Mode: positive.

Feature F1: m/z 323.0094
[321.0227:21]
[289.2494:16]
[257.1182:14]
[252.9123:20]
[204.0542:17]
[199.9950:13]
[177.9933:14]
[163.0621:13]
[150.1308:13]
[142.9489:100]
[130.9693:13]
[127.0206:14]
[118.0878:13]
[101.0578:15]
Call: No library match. Candidate ion formulas, none certain: C7H13N2NaO7PS+ (score 0.11, explains 66%). Low-mass fragments fit 118.0878 C5H12NO2+. RT 0.3 min.

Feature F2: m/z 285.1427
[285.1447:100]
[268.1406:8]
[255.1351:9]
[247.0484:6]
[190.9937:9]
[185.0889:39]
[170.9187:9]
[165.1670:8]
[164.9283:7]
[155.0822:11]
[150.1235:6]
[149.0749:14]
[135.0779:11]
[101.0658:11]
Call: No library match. No confident formula. RT 0.3 min.

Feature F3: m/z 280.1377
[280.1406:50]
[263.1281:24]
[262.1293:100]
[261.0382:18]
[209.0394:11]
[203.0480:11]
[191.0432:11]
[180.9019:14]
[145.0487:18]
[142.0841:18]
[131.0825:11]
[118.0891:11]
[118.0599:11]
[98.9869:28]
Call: Best ion formula, uncertain: C11H22NO7+. This scan alone may not settle the call. RT 0.3 min.

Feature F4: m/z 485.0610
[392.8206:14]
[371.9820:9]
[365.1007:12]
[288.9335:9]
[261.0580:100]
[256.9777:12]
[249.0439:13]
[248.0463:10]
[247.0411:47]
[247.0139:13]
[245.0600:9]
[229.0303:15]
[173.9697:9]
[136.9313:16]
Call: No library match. No confident formula. RT 0.4 min.

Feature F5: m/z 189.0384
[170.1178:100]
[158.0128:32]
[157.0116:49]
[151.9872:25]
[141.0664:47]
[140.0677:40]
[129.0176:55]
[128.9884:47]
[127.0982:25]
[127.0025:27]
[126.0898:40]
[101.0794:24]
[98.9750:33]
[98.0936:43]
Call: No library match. No confident formula. Neutral losses: CH4O to 157.0116, C2H4O2 to 129.0176. RT 0.4 min.

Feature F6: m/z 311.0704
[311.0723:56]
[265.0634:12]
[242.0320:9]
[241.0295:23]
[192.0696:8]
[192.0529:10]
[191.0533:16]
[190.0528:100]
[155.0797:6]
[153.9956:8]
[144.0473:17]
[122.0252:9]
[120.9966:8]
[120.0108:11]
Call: Ion C10H19N2O5S2+, likely [M+H]+ of C10H18N2O5S2; structure open. Class: Carboxylic acids and derivatives. This scan alone may not settle the call. Confidence 0.89. RT 0.6 min.
Peak formulas, by exact mass: m/z 120.0108 C3H6NO2S+; m/z 120.9966 C3H5O3S+; m/z 144.0473 C6H10NOS+; m/z 153.9956 C6H4NO2S+; m/z 155.0797 C7H11N2O2+; m/z 190.0528 C7H12NO3S+; m/z 192.0529 C7H14NOS2+; m/z 192.0696 C7H14NO3S+; m/z 241.0295 C6H13N2O4S2+ loss of C4H6O; m/z 311.0723 C10H19N2O5S2+ precursor
Possible structures for C10H18N2O5S2 [M+H]+ (probability): CCCC(=O)NC(CSSCC(N)C(=O)O)C(=O)O: 32%; CC(C)C(=O)NC(CSSCC(N)C(=O)O)C(=O)O: 10%; CCCC(=O)OC(=O)C(N)CSSCC(N)C(=O)O: 3%; other: 55%

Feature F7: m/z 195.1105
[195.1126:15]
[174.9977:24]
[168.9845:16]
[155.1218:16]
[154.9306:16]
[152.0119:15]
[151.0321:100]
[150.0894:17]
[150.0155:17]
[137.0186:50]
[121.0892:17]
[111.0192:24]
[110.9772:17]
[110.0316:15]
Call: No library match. No confident formula. Neutral losses: CH3NO to 150.0894. RT 0.6 min.

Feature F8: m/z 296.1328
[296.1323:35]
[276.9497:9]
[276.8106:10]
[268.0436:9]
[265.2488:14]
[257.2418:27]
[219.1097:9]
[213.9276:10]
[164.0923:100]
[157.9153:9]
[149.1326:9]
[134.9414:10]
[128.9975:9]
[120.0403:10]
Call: Best ion formula, uncertain: C12H18N5O4+. This scan alone may not settle the call. Confidence 0.67. RT 1.3 min.
Peak formulas, by exact mass: m/z 164.0923 C7H10N5+; m/z 219.1097 C7H15N4O4+ loss of C5H3N; m/z 296.1323 C12H18N5O4+ precursor
Possible structures for C12H17N5O4 [M+H]+ (probability): N6,N6-Dimethyladenosine, CN(C)c1ncnc2c1ncn2C1OC(CO)C(O)C1O: 13%; n6-ethyladenosine, CCNc1ncnc2c1ncn2C1OC(CO)C(O)C1O: 4%; other: 83%

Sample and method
Organism: Actinomyces meyeri
Instrument: maXis
Sample: material: biofilm extract
Data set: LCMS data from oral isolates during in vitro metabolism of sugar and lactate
